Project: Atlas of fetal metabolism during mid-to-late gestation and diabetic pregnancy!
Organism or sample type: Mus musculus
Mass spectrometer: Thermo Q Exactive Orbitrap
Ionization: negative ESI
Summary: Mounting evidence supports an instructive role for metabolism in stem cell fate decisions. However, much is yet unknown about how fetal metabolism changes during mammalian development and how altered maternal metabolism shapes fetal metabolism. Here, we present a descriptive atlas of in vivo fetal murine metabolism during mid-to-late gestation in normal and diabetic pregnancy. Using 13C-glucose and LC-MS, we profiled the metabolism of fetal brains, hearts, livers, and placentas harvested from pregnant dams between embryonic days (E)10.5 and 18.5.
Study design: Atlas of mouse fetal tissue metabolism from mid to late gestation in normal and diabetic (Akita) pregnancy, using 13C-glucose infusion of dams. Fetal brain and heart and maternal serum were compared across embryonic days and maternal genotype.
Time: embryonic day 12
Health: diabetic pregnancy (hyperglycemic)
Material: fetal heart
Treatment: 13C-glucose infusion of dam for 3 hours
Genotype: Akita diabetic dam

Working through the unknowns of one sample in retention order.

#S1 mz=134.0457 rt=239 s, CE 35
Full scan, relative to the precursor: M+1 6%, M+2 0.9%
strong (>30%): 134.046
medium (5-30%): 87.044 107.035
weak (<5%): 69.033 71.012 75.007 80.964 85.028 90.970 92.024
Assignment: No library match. Formula: undetermined. Mass differences fit HCN to 107.035. Small ions: 107.035 C3H7O4-.

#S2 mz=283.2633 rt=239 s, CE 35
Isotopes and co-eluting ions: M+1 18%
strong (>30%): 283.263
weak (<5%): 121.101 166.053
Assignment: Ion formula C18H35O2-; adduct and structure open. This scan alone may not settle the call.

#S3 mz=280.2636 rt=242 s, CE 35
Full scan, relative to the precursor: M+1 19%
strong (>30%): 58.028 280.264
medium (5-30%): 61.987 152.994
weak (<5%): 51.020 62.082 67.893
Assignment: Ion formula probably C18H34NO-.

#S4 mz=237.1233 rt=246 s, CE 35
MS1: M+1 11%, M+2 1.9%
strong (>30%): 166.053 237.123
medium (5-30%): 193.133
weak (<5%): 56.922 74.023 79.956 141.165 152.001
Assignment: Ion formula probably C12H17N2O3-. This scan alone may not settle the call.

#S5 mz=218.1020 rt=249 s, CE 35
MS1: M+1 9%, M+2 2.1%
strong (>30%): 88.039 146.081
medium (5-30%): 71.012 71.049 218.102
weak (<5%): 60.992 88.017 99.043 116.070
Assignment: C9H17NO5, seen as [M-H]-; assigned to pantothenic acid, CC(C)(CO)C(O)C(=O)NCCC(=O)O.

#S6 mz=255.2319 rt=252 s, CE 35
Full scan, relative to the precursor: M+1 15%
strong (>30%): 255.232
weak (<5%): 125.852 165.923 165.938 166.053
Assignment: Ion formula probably C16H31O2-.

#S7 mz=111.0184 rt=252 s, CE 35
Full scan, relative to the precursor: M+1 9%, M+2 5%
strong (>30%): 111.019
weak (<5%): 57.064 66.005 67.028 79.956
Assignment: Likely inorganic or metal-containing ion. This scan alone may not settle the call.

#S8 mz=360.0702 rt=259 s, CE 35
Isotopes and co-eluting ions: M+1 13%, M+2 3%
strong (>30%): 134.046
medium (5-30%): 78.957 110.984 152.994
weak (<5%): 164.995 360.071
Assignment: [M-H]- of C11H16N5O7P, probably COP(=O)(O)OCC1OC(n2cnc3c(N)ncnc32)C(O)C1O. Likely class: Purine nucleotides.
Annotated peaks: m/z 134.046 C4H8NO4-; m/z 360.071 C11H15N5O7P- (precursor)
Candidates for C11H16N5O7P [M-H]-, with the chance of each: COP(=O)(O)OCC1OC(n2cnc3c(N)ncnc32)C(O)C1O: 0.72; COP(=O)(O)OC1C(CO)OC(n2cnc3c(N)ncnc32)C1O: 0.03; other: 0.25

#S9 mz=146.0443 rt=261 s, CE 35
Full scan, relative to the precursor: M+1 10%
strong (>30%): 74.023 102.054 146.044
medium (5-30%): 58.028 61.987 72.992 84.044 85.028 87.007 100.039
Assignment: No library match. Formula: undetermined. Mass differences fit CO2 to 102.054, CH2O2 to 100.039.

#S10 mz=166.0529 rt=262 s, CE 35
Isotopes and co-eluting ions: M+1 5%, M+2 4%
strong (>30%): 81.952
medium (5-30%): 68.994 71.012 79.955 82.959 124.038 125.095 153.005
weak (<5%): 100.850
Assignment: Likely inorganic or metal-containing ion. This scan alone may not settle the call.

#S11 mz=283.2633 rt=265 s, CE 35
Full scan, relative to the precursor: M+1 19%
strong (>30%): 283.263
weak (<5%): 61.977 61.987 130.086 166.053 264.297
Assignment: Ion formula C18H35O2-; adduct and structure open.

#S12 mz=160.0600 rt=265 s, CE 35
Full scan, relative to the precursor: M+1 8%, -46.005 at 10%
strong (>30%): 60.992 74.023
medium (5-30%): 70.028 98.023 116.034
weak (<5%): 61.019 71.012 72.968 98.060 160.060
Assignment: Ion formula C6H10NO4-; adduct and structure open. Much of the strong signal is not assigned to this ion.

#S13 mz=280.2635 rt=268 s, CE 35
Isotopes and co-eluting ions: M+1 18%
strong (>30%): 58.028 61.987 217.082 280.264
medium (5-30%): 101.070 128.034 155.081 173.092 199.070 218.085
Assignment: Ion formula probably C18H34NO-. This scan alone may not settle the call. Much of the strong signal is not assigned to this ion.

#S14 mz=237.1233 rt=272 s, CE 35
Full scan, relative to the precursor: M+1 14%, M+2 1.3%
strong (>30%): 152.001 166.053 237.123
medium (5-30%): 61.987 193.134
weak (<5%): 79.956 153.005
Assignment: Ion formula probably C12H17N2O3-. This scan alone may not settle the call.

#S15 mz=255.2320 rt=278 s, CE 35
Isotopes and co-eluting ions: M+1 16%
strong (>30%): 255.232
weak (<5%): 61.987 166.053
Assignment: Ion formula probably C16H31O2-. This scan alone may not settle the call.

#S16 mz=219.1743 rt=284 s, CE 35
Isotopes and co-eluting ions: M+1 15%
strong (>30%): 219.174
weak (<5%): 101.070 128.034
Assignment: Ion formula probably C15H23O-. This scan alone may not settle the call.

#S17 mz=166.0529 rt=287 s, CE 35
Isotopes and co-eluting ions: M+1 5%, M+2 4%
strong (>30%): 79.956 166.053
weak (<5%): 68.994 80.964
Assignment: Likely inorganic or metal-containing ion. This scan alone may not settle the call.

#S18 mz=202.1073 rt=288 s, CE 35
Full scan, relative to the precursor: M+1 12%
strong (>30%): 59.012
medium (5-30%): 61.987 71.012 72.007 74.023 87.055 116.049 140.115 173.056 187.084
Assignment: Ion formula probably C9H16NO4-. This scan alone may not settle the call.

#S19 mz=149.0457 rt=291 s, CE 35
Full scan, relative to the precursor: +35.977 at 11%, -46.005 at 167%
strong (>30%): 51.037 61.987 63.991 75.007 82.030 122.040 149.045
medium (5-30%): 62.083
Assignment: Ion formula probably C5H9O5-. This scan alone may not settle the call. Much of the strong signal is not assigned to this ion.

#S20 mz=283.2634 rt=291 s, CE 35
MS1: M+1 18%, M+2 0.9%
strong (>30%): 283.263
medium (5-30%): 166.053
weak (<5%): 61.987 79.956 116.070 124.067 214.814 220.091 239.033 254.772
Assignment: Ion formula probably C18H35O2-.

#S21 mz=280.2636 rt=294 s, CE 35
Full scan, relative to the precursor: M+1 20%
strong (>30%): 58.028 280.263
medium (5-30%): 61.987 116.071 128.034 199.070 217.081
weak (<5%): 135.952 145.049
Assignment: Ion formula probably C18H34NO-.

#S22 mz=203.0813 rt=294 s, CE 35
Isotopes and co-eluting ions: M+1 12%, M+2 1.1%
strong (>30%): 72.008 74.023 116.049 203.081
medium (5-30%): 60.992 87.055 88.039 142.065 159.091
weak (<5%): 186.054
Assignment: Ion formula probably C11H11N2O2-. This spectrum alone may not be enough to confirm it.

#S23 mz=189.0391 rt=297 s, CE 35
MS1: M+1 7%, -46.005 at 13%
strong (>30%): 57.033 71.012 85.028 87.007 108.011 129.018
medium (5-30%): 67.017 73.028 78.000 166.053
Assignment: Ion formula probably C7H9O6-. Much of the strong signal is not assigned to this ion.

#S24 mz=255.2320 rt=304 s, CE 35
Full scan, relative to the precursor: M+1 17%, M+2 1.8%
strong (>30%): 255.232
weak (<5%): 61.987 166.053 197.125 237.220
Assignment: Ion formula probably C16H31O2-.

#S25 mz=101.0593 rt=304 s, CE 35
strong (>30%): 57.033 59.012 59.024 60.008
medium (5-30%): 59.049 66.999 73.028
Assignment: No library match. Formula: undetermined. Mass differences fit C3H6 to 59.012. The spectrum may be mixed.

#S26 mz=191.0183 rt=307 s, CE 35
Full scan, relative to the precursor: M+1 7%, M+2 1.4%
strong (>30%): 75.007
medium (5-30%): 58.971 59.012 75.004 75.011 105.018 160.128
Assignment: Ion formula probably C6H7O7-. This scan alone may not settle the call. Much of the strong signal is not assigned to this ion.

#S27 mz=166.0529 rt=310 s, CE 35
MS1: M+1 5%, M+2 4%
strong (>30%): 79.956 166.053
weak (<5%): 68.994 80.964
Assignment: Likely inorganic or metal-containing ion. This scan alone may not settle the call.

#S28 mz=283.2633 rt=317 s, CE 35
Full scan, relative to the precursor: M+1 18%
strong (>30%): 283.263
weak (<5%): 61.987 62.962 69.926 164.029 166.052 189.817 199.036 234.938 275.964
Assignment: Ion formula probably C18H35O2-.

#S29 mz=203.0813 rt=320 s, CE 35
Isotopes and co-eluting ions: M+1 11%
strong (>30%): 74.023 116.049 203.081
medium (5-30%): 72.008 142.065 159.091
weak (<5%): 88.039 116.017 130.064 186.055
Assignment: Ion formula probably C11H11N2O2-. This spectrum alone may not be enough to confirm it.

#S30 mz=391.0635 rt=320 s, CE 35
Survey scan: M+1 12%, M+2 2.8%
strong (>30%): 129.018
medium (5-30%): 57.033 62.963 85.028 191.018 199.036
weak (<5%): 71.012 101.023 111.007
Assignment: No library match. Formula: undetermined.

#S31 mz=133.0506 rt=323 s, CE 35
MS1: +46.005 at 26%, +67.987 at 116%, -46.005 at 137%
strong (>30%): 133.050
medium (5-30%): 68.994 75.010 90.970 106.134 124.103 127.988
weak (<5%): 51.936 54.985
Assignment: Ion formula C5H9O4-; adduct and structure open. This scan alone may not settle the call.

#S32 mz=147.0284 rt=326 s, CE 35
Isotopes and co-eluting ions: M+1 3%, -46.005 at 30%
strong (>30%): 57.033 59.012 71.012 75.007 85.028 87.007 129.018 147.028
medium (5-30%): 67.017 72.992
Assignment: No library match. Formula: undetermined. Mass differences fit H2O to 129.018, C2H4O2 to 87.007.

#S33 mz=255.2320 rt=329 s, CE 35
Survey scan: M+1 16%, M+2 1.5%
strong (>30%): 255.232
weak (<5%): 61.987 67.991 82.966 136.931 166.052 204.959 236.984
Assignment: Ion formula C16H31O2-; adduct and structure open.

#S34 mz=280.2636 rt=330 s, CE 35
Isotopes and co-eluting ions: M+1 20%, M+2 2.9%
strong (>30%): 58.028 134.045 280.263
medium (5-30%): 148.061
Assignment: Ion formula probably C18H34NO-. This scan alone may not settle the call.
